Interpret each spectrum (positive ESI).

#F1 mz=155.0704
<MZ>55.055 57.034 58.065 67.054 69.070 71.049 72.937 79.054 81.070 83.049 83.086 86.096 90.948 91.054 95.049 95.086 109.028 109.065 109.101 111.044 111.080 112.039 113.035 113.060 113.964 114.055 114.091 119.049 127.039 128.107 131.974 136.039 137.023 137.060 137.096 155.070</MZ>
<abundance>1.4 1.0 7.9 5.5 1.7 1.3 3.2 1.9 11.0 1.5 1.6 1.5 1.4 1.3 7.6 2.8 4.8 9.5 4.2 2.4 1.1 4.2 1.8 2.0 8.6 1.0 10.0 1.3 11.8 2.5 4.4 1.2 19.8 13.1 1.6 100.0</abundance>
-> C8H11O3+; most likely C8H10O3 as [M+H]+. No structure assigned. RT = 6.6 min.
Fragment ions: 155.070 precursor | 137.060 C8H9O2+ | 127.039 C6H7O3+ | 119.049 C8H7O+ | 113.060 C6H9O2+ | 111.080 C7H11O+ | 111.044 C6H7O2+ | 109.065 C7H9O+ | 109.028 C6H5O2+ | 95.049 C6H7O+ | 91.054 C7H7+ | 83.086 C6H11+ | 83.049 C5H7O+ | 81.070 C6H9+ | 79.054 C6H7+ | 71.049 C4H7O+ | 69.070 C5H9+ | 67.054 C5H7+ | 57.034 C3H5O+ | 55.055 C4H7+

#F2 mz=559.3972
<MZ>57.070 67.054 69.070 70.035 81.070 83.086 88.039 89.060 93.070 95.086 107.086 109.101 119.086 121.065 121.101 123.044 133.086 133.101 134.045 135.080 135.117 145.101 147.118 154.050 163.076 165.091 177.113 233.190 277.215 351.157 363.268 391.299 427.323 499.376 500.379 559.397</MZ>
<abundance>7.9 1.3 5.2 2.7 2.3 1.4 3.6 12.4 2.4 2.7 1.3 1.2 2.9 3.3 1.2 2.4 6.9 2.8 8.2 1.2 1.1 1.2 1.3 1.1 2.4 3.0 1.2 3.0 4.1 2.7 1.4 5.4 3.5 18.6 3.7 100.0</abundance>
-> C32H56NaO6+; most likely C32H56O6 as [M+Na]+. No structure assigned. A better scan would help confirm this. RT = 6.6 min.
Fragment ions: 559.397 precursor | 499.376 C30H52NaO4+ | 277.215 C18H29O2+ | 233.190 C16H25O+ | 165.091 C10H13O2+ | 163.076 C10H11O2+ | 147.118 C11H15+ | 145.101 C11H13+ | 135.117 C10H15+ | 135.080 C9H11O+ | 133.101 C10H13+ | 123.044 C7H7O2+ | 121.101 C9H13+ | 121.065 C8H9O+ | 119.086 C9H11+ | 109.101 C8H13+ | 107.086 C8H11+ | 95.086 C7H11+ | 93.070 C7H9+ | 83.086 C6H11+ | 81.070 C6H9+ | 69.070 C5H9+ | 67.054 C5H7+ | 57.070 C4H9+

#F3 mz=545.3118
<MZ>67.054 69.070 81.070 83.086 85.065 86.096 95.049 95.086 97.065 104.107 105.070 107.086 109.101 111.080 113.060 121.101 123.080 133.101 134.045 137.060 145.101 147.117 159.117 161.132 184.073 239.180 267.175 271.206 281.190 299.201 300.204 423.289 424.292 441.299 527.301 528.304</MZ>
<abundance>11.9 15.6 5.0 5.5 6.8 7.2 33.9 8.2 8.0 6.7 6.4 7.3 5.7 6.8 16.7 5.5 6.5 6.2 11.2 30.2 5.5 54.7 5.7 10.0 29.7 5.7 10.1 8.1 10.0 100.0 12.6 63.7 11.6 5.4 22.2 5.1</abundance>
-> C31H45O8+; most likely C31H44O8 as [M+H]+. No structure assigned. RT = 6.7 min.
Fragment ions: 527.301 C31H43O7+ | 441.299 C28H41O4+ | 423.289 C28H39O3+ | 299.201 C20H27O2+ | 281.190 C20H25O+ | 271.206 C19H27O+ | 267.175 C19H23O+ | 239.180 C18H23+ | 184.073 C9H12O4+• | 161.132 C12H17+ | 159.117 C12H15+ | 147.117 C11H15+ | 145.101 C11H13+ | 137.060 C8H9O2+ | 133.101 C10H13+ | 123.080 C8H11O+ | 121.101 C9H13+ | 113.060 C6H9O2+ | 111.080 C7H11O+ | 109.101 C8H13+ | 107.086 C8H11+ | 105.070 C8H9+ | 97.065 C6H9O+ | 95.086 C7H11+ | 95.049 C6H7O+ | 85.065 C5H9O+ | 83.086 C6H11+ | 81.070 C6H9+ | 69.070 C5H9+ | 67.054 C5H7+

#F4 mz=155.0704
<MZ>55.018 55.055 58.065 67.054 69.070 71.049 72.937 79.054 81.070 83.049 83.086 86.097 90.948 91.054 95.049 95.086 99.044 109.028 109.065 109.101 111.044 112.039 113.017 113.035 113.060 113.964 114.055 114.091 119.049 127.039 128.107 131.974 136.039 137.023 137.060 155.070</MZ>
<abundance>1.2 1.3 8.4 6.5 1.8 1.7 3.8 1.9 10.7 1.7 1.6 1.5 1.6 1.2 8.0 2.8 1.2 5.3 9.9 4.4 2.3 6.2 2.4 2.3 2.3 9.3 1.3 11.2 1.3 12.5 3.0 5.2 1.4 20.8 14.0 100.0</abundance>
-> C8H11O3+; most likely C8H10O3 as [M+H]+. No structure assigned. RT = 7.0 min

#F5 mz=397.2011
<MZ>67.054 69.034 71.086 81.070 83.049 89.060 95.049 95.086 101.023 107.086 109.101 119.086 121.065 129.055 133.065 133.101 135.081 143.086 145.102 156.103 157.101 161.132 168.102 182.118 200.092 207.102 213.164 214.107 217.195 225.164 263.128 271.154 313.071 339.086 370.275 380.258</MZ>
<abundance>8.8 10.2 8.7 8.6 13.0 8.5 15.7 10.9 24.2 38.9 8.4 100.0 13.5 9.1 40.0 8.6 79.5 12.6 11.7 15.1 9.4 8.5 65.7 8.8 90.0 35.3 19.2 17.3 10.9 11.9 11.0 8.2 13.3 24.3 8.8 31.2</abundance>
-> Composition C24H29O5+; not identified further. A better scan would help confirm this. RT = 7.0 min.
Fragment ions: 271.154 C14H23O5+ | 263.128 C15H19O4+ | 225.164 C17H21+ | 217.195 C16H25+ | 213.164 C16H21+ | 207.102 C12H15O3+ | 161.132 C12H17+ | 157.101 C12H13+ | 145.102 C11H13+ | 143.086 C11H11+ | 135.081 C9H11O+ | 133.101 C10H13+ | 133.065 C9H9O+ | 129.055 C6H9O3+ | 121.065 C8H9O+ | 119.086 C9H11+ | 109.101 C8H13+ | 107.086 C8H11+ | 101.023 C4H5O3+ | 95.086 C7H11+ | 95.049 C6H7O+ | 83.049 C5H7O+ | 81.070 C6H9+ | 71.086 C5H11+ | 69.034 C4H5O+ | 67.054 C5H7+

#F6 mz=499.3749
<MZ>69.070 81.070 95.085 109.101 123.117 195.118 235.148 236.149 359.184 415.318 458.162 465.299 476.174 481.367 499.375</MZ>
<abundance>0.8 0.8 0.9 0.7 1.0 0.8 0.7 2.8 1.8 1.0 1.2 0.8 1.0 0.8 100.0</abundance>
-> Tentative composition C30H52NaO4+. A better scan would help confirm this. RT = 7.2 min

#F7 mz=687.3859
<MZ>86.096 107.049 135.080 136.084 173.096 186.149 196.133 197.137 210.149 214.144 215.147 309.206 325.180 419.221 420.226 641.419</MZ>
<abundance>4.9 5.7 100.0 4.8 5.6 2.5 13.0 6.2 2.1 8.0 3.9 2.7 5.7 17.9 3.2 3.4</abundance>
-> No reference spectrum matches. Candidate ion formulas, none certain: C37H55N2O10+ 0.15. Fragments with one fitting formula: 135.080 C9H11O+, 107.049 C7H7O+. RT = 7.4 min

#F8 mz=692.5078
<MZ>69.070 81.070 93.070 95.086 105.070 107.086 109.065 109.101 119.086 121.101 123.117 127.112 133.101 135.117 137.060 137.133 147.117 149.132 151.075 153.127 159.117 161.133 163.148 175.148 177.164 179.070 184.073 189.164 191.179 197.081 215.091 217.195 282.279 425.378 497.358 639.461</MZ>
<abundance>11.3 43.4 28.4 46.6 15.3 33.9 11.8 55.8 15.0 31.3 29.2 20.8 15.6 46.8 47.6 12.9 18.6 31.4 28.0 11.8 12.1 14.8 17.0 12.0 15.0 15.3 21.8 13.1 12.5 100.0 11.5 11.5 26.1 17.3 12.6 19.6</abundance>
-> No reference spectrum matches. Candidate ion formulas, none certain: C40H70NO8+ 0.30. Fragments with one fitting formula: 163.148 C12H19+, 161.133 C12H17+, 159.117 C12H15+, 153.127 C10H17O+, 149.132 C11H17+, 147.117 C11H15+, 137.133 C10H17+, 137.060 C8H9O2+, 135.117 C10H15+, 133.101 C10H13+, 127.112 C8H15O+, 123.117 C9H15+, 121.101 C9H13+, 119.086 C9H11+, 109.101 C8H13+, 109.065 C7H9O+, 107.086 C8H11+, 105.070 C8H9+, 95.086 C7H11+, 93.070 C7H9+, 81.070 C6H9+, 69.070 C5H9+. RT = 7.4 min

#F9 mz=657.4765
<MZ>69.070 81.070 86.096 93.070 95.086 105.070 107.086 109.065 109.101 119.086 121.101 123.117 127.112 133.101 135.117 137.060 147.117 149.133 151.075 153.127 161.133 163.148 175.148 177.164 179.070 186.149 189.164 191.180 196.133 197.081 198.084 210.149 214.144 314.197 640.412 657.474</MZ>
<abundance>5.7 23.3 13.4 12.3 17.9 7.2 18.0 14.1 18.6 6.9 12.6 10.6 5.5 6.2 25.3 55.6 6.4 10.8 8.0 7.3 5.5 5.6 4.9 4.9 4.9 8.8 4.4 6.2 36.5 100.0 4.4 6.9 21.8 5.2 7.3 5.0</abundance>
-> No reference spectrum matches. No formula scored well. Fragments with one fitting formula: 163.148 C12H19+, 161.133 C12H17+, 153.127 C10H17O+, 149.133 C11H17+, 147.117 C11H15+, 137.060 C8H9O2+, 135.117 C10H15+, 133.101 C10H13+, 127.112 C8H15O+, 123.117 C9H15+, 121.101 C9H13+, 119.086 C9H11+, 109.101 C8H13+, 109.065 C7H9O+, 107.086 C8H11+, 105.070 C8H9+, 95.086 C7H11+, 93.070 C7H9+, 86.096 C5H12N+, 81.070 C6H9+, 69.070 C5H9+. RT = 7.4 min

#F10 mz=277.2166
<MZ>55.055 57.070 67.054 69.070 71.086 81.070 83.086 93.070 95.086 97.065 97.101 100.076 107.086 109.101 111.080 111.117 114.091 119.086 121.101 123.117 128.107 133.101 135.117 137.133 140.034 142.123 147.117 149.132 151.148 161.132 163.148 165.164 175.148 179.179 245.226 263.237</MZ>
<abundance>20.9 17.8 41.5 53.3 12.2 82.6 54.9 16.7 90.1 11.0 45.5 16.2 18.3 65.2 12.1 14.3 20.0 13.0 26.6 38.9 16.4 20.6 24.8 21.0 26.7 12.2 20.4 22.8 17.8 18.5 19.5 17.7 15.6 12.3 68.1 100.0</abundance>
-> Composition C18H29O2+; not identified further. RT = 7.5 min.
Fragment ions: 179.179 C13H23+ | 175.148 C13H19+ | 165.164 C12H21+ | 163.148 C12H19+ | 161.132 C12H17+ | 151.148 C11H19+ | 149.132 C11H17+ | 147.117 C11H15+ | 137.133 C10H17+ | 135.117 C10H15+ | 133.101 C10H13+ | 123.117 C9H15+ | 121.101 C9H13+ | 119.086 C9H11+ | 111.117 C8H15+ | 111.080 C7H11O+ | 109.101 C8H13+ | 107.086 C8H11+ | 97.101 C7H13+ | 97.065 C6H9O+ | 95.086 C7H11+ | 93.070 C7H9+ | 83.086 C6H11+ | 81.070 C6H9+ | 71.086 C5H11+ | 69.070 C5H9+ | 67.054 C5H7+ | 57.070 C4H9+ | 55.055 C4H7+

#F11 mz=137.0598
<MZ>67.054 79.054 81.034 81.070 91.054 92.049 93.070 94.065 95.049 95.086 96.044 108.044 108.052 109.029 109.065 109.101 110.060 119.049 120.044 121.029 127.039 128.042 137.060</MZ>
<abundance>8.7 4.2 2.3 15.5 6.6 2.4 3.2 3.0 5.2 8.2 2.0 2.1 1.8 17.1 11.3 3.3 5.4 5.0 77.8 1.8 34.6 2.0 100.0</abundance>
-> Composition C8H9O2+; not identified further. RT = 7.6 min

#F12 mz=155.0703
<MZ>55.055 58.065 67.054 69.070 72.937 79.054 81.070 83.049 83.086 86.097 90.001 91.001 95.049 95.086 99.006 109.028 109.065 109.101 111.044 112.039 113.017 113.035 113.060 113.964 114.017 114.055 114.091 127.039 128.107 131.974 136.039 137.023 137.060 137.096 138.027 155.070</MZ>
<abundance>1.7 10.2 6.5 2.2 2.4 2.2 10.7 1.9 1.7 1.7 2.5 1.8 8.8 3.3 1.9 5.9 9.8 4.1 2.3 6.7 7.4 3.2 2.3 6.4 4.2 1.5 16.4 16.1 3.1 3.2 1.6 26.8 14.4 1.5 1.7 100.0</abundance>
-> C8H11O3+; most likely C8H10O3 as [M+H]+. No structure assigned. RT = 7.7 min

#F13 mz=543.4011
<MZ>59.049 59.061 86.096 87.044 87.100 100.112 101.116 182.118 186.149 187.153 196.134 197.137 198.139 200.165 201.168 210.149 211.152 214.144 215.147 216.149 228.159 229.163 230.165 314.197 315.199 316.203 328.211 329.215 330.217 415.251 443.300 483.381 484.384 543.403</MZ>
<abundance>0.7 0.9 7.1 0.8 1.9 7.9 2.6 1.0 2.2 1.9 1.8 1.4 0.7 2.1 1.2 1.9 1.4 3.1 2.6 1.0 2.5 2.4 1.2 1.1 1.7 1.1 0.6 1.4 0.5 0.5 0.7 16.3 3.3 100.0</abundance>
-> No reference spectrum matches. No formula scored well. Neutral losses: C2H4O2 to 483.381. Fragments with one fitting formula: 100.112 C6H14N+, 86.096 C5H12N+, 59.061 C2H7N2+. RT = 7.9 min

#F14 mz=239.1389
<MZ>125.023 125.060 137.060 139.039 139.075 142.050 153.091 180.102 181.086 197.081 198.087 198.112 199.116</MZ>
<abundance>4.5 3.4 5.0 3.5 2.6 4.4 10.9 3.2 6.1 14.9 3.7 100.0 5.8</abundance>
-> Tentative composition C12H19N2O3+. RT = 7.9 min.
Fragment ions: 198.112 C10H16NO3+ | 181.086 C10H13O3+ | 153.091 C9H13O2+ | 142.050 C6H8NO3+ | 137.060 C8H9O2+ | 125.023 C6H5O3+

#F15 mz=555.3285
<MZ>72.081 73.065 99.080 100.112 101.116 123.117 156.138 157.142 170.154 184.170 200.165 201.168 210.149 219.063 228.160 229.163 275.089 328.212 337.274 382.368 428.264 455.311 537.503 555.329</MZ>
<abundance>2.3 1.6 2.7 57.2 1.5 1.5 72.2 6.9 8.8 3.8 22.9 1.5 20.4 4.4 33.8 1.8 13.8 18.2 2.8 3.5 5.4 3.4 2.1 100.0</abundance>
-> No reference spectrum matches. Candidate ion formulas, none certain: C29H51N2O4S2+ 0.10. Fragments with one fitting formula: 170.154 C10H20NO+, 156.138 C9H18NO+, 100.112 C6H14N+. RT = 8.2 min

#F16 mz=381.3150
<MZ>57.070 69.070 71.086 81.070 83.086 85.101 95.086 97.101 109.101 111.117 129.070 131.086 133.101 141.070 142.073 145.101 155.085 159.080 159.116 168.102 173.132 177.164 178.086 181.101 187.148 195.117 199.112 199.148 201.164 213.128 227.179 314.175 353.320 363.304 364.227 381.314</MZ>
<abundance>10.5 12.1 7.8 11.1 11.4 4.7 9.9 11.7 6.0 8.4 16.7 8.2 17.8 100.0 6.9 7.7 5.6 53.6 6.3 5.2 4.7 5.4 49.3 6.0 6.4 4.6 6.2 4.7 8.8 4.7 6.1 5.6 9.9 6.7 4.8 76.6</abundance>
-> Tentative composition C27H41O+. A better scan would help confirm this. RT = 8.5 min.
Fragment ions: 381.314 precursor | 363.304 C27H39+ | 353.320 C26H41+ | 227.179 C17H23+ | 213.128 C15H17O+ | 201.164 C15H21+ | 199.148 C15H19+ | 199.112 C14H15O+ | 195.117 C15H15+ | 187.148 C14H19+ | 181.101 C14H13+ | 177.164 C13H21+ | 173.132 C13H17+ | 159.116 C12H15+ | 159.080 C11H11O+ | 155.085 C12H11+ | 145.101 C11H13+ | 141.070 C11H9+ | 133.101 C10H13+ | 131.086 C10H11+ | 129.070 C10H9+ | 111.117 C8H15+ | 109.101 C8H13+ | 97.101 C7H13+ | 95.086 C7H11+ | 85.101 C6H13+ | 83.086 C6H11+ | 81.070 C6H9+ | 71.086 C5H11+ | 69.070 C5H9+ | 57.070 C4H9+
Chance of each structure for C27H40O [M+H]+: CC(C)C(C)CCC(C)C1CCC2c3ccc4c(c3C=CC21C)CCC(O)C4 (in silico), p=11% | none of these, p=89%

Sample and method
Source: Alternaria
Mass spectrometer: Q Exactive
This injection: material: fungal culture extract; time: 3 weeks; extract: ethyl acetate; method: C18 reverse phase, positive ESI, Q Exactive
Title: Chemical and Genetic Fungal Diversity
Tags: LCMS, ALTERNARIA
